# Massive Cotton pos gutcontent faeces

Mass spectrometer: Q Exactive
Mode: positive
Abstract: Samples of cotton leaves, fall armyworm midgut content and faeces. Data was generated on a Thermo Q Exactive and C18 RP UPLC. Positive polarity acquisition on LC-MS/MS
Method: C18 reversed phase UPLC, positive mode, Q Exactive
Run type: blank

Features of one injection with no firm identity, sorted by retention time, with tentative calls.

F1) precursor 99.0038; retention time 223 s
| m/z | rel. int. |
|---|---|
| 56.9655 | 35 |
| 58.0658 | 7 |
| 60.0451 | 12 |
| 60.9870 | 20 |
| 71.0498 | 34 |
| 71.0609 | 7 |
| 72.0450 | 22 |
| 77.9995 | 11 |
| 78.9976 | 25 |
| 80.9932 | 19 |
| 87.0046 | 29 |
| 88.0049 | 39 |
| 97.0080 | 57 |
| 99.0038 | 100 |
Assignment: Neutral losses: H2O to 80.9932, HF to 78.9976.

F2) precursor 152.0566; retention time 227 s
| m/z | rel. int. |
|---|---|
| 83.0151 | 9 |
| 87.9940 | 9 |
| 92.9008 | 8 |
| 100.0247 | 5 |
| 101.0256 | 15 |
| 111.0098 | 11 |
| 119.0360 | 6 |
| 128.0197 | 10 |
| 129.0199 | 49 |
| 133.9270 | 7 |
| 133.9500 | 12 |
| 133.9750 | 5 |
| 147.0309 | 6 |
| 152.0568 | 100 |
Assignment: Tentative composition C5H6N5O+.

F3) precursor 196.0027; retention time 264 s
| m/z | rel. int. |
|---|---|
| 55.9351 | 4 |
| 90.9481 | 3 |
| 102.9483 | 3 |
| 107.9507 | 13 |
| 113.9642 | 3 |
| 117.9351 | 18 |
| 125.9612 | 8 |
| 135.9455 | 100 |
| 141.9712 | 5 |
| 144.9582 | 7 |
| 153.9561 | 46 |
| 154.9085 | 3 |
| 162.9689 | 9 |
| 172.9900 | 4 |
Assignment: Likely inorganic or metal-containing ion.
